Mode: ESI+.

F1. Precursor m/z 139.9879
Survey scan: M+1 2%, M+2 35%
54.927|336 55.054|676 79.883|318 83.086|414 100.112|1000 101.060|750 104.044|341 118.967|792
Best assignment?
Reads as inorganic or metal-containing ion. This scan alone may not settle the call. Eluted at 1528 s. Energy setting: 25.

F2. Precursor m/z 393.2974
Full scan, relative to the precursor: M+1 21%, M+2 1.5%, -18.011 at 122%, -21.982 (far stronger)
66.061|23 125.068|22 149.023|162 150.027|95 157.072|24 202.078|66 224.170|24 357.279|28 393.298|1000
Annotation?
The ion is C22H42NaO4+. This scan alone may not settle the call. Eluted at 1528 s. Energy setting: 25.

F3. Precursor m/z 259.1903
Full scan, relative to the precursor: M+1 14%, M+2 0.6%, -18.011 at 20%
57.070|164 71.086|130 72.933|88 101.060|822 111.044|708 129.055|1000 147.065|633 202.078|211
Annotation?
Likely Mono(2-ethylhexyl) adipate, CCCCC(CC)COC(=O)CCCCC(=O)O or a close isomer (C14H26O4, [M+H]+). Class: Fatty Acyls. Eluted at 1478 s. Energy setting: 25.
Ranked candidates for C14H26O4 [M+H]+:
Mono(2-ethylhexyl) adipate, CCCCC(CC)COC(=O)CCCCC(=O)O: 0.20
Diisobutyl adipate, CC(C)COC(=O)CCCCC(=O)OCC(C)C: 0.04
not listed: 0.76
Peak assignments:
147.065 = C6H11O4+
129.055 = C6H9O3+
111.044 = C6H7O2+
101.060 = C5H9O2+
71.086 = C5H11+
57.070 = C4H9+

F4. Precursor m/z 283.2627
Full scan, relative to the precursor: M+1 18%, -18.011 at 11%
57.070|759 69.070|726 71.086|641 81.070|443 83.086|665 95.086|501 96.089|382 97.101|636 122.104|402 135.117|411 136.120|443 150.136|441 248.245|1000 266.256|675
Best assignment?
The ion is C18H35O2+. Some main peaks are unassigned, so the spectrum may be mixed. Eluted at 1493 s. Energy setting: 25.

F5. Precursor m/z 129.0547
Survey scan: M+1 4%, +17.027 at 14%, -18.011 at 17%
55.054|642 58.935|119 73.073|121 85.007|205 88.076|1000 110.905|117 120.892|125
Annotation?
The ion is C6H9O3+. This scan alone may not settle the call. Some main peaks are unassigned, so the spectrum may be mixed. Eluted at 1470 s. Energy setting: 25.

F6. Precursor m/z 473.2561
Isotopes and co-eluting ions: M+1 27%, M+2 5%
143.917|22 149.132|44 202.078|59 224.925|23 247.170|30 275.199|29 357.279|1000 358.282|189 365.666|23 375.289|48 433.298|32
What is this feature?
The ion is C24H41O7S+. Eluted at 1475 s. Energy setting: 25.

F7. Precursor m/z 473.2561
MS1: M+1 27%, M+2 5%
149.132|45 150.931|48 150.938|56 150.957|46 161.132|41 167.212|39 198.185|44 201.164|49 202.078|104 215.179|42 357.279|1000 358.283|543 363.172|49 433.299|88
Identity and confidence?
The ion is C24H41O7S+. Eluted at 1475 s. Energy setting: 25.

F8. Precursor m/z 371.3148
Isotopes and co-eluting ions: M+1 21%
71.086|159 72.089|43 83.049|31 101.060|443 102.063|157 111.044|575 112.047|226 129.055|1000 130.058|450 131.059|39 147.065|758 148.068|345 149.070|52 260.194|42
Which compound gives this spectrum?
[M+H]+ of C22H42O4; best candidate, uncertain: Di(2-ethylhexyl) adipate, CCCCC(CC)COC(=O)CCCCC(=O)OCC(CC)CCCC. Class: Fatty Acyls. Eluted at 1501 s. Energy setting: 25.
Ranked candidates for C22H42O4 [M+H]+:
Di(2-ethylhexyl) adipate, CCCCC(CC)COC(=O)CCCCC(=O)OCC(CC)CCCC: 0.69
not listed: 0.31
Peak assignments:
147.065 = C6H11O4+
129.055 = C6H9O3+
111.044 = C6H7O2+
101.060 = C5H9O2+
71.086 = C5H11+

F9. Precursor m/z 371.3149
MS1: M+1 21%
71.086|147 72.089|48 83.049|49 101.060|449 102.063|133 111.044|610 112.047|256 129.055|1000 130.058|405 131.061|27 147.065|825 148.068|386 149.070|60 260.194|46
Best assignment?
[M+H]+ of C22H42O4; best candidate, uncertain: Di(2-ethylhexyl) adipate, CCCCC(CC)COC(=O)CCCCC(=O)OCC(CC)CCCC. Class: Fatty Acyls. Eluted at 1511 s. Energy setting: 25.
Ranked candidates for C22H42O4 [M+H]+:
Di(2-ethylhexyl) adipate, CCCCC(CC)COC(=O)CCCCC(=O)OCC(CC)CCCC: 0.69
not listed: 0.31
Peak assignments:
147.065 = C6H11O4+
129.055 = C6H9O3+
111.044 = C6H7O2+
101.060 = C5H9O2+
83.049 = C5H7O+
71.086 = C5H11+

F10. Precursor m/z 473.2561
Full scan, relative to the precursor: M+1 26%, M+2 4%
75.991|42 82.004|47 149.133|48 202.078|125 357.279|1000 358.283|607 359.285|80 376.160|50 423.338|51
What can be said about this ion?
The ion is C24H41O7S+. Eluted at 1503 s. Energy setting: 25.

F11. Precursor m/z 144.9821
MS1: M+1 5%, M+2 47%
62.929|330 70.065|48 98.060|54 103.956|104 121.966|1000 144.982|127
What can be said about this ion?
Reads as inorganic or metal-containing ion. Eluted at 1521 s. Energy setting: 25.

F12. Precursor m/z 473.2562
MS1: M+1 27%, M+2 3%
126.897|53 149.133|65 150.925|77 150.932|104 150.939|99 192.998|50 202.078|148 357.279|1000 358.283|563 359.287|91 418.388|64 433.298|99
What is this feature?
The ion is C24H41O7S+. Eluted at 1510 s. Energy setting: 25.

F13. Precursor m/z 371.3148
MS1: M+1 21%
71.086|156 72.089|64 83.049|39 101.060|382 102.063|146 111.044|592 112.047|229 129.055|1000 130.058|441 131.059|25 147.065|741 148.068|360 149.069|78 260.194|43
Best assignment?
[M+H]+ of C22H42O4; best candidate, uncertain: Di(2-ethylhexyl) adipate, CCCCC(CC)COC(=O)CCCCC(=O)OCC(CC)CCCC. Class: Fatty Acyls. Eluted at 1519 s. Energy setting: 25.
Ranked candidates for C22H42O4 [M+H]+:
Di(2-ethylhexyl) adipate, CCCCC(CC)COC(=O)CCCCC(=O)OCC(CC)CCCC: 0.69
not listed: 0.31
Peak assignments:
147.065 = C6H11O4+
129.055 = C6H9O3+
111.044 = C6H7O2+
101.060 = C5H9O2+
71.086 = C5H11+

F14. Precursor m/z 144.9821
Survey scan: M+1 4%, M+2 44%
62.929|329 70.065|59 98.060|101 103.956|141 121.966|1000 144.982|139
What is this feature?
Reads as inorganic or metal-containing ion. Eluted at 1512 s. Energy setting: 25.

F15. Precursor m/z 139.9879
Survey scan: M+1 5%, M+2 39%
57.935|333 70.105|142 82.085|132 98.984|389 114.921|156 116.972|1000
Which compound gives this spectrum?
Reads as inorganic or metal-containing ion. Eluted at 1520 s. Energy setting: 25.

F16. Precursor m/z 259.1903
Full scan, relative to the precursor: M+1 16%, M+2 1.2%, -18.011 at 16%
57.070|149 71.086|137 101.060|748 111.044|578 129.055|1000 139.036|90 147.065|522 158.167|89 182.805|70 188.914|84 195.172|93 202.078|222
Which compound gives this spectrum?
Likely Mono(2-ethylhexyl) adipate, CCCCC(CC)COC(=O)CCCCC(=O)O or a close isomer (C14H26O4, [M+H]+). Class: Fatty Acyls. Eluted at 1520 s. Energy setting: 25.
Ranked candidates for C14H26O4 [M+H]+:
Mono(2-ethylhexyl) adipate, CCCCC(CC)COC(=O)CCCCC(=O)O: 0.20
Diisobutyl adipate, CC(C)COC(=O)CCCCC(=O)OCC(C)C: 0.04
not listed: 0.76
Peak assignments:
147.065 = C6H11O4+
129.055 = C6H9O3+
111.044 = C6H7O2+
101.060 = C5H9O2+
71.086 = C5H11+
57.070 = C4H9+

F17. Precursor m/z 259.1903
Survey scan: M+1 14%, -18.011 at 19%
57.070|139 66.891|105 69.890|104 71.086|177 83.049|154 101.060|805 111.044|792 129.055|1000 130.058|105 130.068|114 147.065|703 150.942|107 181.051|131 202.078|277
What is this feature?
Likely Mono(2-ethylhexyl) adipate, CCCCC(CC)COC(=O)CCCCC(=O)O or a close isomer (C14H26O4, [M+H]+). Class: Fatty Acyls. Eluted at 1511 s. Energy setting: 25.
Ranked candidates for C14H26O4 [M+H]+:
Mono(2-ethylhexyl) adipate, CCCCC(CC)COC(=O)CCCCC(=O)O: 0.20
Diisobutyl adipate, CC(C)COC(=O)CCCCC(=O)OCC(C)C: 0.04
not listed: 0.76
Peak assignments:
147.065 = C6H11O4+
129.055 = C6H9O3+
111.044 = C6H7O2+
101.060 = C5H9O2+
83.049 = C5H7O+
71.086 = C5H11+
57.070 = C4H9+

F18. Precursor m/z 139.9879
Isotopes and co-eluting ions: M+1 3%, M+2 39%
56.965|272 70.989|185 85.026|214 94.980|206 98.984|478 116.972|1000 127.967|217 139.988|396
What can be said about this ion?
Reads as inorganic or metal-containing ion. Eluted at 1510 s. Energy setting: 25.

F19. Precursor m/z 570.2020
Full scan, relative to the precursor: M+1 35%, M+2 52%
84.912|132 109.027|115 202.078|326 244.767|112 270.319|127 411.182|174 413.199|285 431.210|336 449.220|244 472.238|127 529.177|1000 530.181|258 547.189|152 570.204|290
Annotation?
Unknown. Eluted at 1506 s. Energy setting: 25.

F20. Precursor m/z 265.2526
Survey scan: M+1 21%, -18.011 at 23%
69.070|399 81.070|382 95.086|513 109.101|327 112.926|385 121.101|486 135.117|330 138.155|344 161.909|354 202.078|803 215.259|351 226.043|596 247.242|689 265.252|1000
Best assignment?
Tentative composition C18H33O+. Eluted at 1474 s. Energy setting: 25.
Peak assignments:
265.252 = C18H33O+ precursor
247.242 = C18H31+ (loss of H2O)
135.117 = C10H15+
121.101 = C9H13+
109.101 = C8H13+
95.086 = C7H11+
81.070 = C6H9+
69.070 = C5H9+

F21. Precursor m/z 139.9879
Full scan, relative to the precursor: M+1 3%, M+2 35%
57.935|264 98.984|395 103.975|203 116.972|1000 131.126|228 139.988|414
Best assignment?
Reads as inorganic or metal-containing ion. Eluted at 1502 s. Energy setting: 25.

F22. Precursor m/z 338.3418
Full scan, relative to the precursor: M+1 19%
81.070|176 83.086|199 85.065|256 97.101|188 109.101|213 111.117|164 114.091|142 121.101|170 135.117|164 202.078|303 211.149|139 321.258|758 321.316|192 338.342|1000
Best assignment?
Tentative composition C22H44NO+. Eluted at 1510 s. Energy setting: 25.
Ranked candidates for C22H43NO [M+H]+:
N-Cyclohexanecarbonylpentadecylamine, NCCCCCCCCCCCCCCCC(=O)C1CCCCC1: 0.10
not listed: 0.90
Peak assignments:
338.342 = C22H44NO+ precursor
321.316 = C22H41O+ (loss of NH3)
135.117 = C10H15+
121.101 = C9H13+
114.091 = C6H12NO+
111.117 = C8H15+
109.101 = C8H13+
97.101 = C7H13+
85.065 = C5H9O+
83.086 = C6H11+
81.070 = C6H9+

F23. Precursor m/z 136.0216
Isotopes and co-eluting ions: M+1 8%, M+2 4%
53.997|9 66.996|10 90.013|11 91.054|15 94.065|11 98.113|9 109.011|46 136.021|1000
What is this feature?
The ion is C7H6NS+. Eluted at 1520 s. Energy setting: 25.

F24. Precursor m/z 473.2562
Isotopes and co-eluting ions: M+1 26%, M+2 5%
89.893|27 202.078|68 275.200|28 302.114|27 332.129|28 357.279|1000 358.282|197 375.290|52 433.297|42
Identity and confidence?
The ion is C24H41O7S+. Eluted at 1500 s. Energy setting: 25.

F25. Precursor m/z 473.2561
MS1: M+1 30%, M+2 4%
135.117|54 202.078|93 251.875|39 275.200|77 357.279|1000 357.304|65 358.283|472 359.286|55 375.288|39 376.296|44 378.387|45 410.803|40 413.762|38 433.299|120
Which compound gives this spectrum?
The ion is C24H41O7S+. Eluted at 1483 s. Energy setting: 25.

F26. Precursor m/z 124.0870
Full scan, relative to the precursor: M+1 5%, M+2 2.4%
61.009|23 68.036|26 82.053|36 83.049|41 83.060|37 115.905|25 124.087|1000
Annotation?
Tentative composition C6H10N3+. Eluted at 1501 s. Energy setting: 25.
Peak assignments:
124.087 = C6H10N3+ precursor
83.060 = C4H7N2+ (loss of C2H3N)

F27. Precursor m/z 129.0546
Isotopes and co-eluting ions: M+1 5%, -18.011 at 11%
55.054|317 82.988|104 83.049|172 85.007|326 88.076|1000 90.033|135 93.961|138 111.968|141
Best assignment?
The ion is C6H9O3+. May be an in-source fragment. Some main peaks are unassigned, so the spectrum may be mixed. Eluted at 1512 s. Energy setting: 25.

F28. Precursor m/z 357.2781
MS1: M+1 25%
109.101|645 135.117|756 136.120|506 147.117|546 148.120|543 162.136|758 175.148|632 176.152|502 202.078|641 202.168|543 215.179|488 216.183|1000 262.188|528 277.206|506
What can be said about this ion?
Tentative composition C24H37O2+. Some main peaks are unassigned, so the spectrum may be mixed. Eluted at 1506 s. Energy setting: 25.

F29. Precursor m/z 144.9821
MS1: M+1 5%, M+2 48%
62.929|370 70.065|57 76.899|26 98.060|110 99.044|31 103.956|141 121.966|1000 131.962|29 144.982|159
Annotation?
Reads as inorganic or metal-containing ion. Eluted at 1470 s. Energy setting: 25.

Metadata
Sample origin: Homo sapiens
Acquired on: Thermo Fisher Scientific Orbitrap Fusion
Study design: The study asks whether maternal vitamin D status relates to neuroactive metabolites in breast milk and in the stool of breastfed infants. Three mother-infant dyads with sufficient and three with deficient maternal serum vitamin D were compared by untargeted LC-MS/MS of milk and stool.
Material: infant stool
Clinical group: maternal vitamin D deficient (25-D <20 ng/mL)
Extract: methanol
Sample metadata: sample source: Infant Stool MS Ionization; chromatography: Reversed phase; Phenomenex Luna C18 (100 mm x 1 mm, 3-micron, 100 angstrom Pore)
Project: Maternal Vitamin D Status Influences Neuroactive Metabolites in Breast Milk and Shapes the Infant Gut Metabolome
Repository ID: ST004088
